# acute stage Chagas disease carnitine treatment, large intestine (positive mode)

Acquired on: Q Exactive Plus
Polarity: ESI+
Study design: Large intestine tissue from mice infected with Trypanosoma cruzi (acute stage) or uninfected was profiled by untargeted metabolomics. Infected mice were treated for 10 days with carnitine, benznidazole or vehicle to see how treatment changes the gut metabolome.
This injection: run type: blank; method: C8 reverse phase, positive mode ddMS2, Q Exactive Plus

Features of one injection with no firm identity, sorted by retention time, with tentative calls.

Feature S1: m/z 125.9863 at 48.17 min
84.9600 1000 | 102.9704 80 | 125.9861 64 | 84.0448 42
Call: Probably not a sample metabolite as such: calcium adduct ion, CaC3H4NO2+. Estimated probability 0.65.

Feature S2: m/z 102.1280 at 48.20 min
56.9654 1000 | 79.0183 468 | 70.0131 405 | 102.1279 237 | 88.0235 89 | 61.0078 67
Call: Tentative composition C6H16N+. The call may need more than this one scan. Much of the strong signal is not assigned to this ion.

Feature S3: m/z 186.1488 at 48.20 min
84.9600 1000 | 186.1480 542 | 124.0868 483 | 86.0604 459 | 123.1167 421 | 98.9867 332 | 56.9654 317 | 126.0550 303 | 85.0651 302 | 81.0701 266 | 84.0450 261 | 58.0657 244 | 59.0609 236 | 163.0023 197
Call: Tentative composition C10H20NO2+.

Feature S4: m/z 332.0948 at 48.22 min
332.0945 1000 <C11H19NNaO9+ precursor> | 314.0838 728 <C11H17NNaO8+> | 272.0737 101 <C9H15NNaO7+> | 296.0732 63 | 226.0688 55 <C8H13NNaO5+> | 91.0546 52 <C7H7+> | 211.0576 47 <C8H12NaO5+> | 228.0843 41 <C8H15NNaO5+> | 176.0317 33 | 210.0737 31 <C8H13NNaO4+> | 143.0317 30 <C4H8NaO4+>
Call: Tentatively CC(=O)NC1CC(O)(C(=O)O)OC(C(O)C(O)CO)C1O or a related isomer (C11H19NO9, [M+Na]+). Class: Organooxygen compounds. Estimated probability 0.52.
Candidates for C11H19NO9 [M+Na]+, with the chance of each: N-acetylneuraminate, CC(=O)NC1C(O)CC(O)(C(=O)O)OC1C(O)C(O)CO 0.30; CC(=O)NC1CC(O)(C(=O)O)OC(C(O)C(O)CO)C1O 0.03; none of these 0.67

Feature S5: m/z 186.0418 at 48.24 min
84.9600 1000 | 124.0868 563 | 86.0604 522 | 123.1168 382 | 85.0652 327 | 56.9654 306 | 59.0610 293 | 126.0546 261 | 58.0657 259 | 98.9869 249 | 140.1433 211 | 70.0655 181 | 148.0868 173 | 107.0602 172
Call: Small ions: 107.0602 C6H7N2+, 70.0655 C4H8N+. Commonly read as 70.0655 (proline immonium), though other structures fit.

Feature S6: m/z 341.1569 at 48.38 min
341.1559 1000 <C15H26NaO7+ precursor> | 237.1087 120 | 213.0731 119 <C8H14NaO5+> | 299.1093 53 <C12H20NaO7+> | 57.0704 25 <C4H9+> | 71.0859 13 <C5H11+> | 95.0858 13 <C7H11+> | 195.0603 12 | 125.8667 11 | 107.0009 10 | 76.8999 9
Call: Likely formula C15H26O7 ([M+Na]+, ion C15H26NaO7+). Estimated probability 0.96.
Candidates for C15H26O7 [M+Na]+, with the chance of each: CC(O)CC(=O)OC(C)CC(=O)OC(C)CC(=O)OC(C)C (in silico) 0.08; tripropyl 2-hydroxypropane-1,2,3-tricarboxylate, CCCOC(=O)CC(O)(CC(=O)OCCC)C(=O)OCCC 0.03; none of these 0.89

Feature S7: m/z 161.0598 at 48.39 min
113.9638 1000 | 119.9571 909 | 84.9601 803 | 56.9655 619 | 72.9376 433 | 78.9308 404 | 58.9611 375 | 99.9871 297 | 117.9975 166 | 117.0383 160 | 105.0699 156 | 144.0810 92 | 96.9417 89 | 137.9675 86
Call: Small ions: 105.0699 C8H9+.

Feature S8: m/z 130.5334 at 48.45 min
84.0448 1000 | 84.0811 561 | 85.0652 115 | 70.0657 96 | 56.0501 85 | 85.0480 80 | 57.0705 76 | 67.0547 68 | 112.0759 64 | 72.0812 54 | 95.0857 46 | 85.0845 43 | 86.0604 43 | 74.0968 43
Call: Not annotated.

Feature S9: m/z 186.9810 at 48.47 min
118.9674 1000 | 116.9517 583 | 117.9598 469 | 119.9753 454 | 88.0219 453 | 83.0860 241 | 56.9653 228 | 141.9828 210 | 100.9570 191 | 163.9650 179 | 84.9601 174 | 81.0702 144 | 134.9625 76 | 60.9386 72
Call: Likely inorganic or metal-containing ion. Estimated probability 0.80.

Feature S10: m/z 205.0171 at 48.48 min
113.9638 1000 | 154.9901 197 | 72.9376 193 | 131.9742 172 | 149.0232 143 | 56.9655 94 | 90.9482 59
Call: Likely inorganic or metal-containing ion. Estimated probability 0.80.

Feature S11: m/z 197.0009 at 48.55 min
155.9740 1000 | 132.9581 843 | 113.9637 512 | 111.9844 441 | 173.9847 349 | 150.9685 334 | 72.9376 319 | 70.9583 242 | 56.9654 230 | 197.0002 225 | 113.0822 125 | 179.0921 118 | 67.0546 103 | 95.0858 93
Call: Likely inorganic or metal-containing ion. Estimated probability 0.80.

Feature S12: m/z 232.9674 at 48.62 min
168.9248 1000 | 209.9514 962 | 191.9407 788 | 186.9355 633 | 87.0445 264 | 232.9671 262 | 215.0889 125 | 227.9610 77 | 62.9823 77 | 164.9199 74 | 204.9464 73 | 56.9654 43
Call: Likely inorganic or metal-containing ion. Estimated probability 0.80.

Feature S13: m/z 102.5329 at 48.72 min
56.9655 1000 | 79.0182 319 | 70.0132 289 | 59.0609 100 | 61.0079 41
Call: No confident match or formula.

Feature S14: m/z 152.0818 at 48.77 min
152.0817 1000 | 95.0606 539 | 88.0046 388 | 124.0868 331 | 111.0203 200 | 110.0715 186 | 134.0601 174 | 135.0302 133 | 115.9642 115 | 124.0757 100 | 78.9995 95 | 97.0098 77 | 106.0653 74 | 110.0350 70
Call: Tentative composition C7H10N3O+.

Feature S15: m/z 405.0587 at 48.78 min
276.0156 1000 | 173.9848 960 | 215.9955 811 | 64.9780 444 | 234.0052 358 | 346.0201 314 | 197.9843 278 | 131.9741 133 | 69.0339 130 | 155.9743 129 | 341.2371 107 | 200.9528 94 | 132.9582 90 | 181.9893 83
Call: Losses from the precursor: C5H7NO3 to 276.0156. Small ions: 69.0339 C4H5O+.
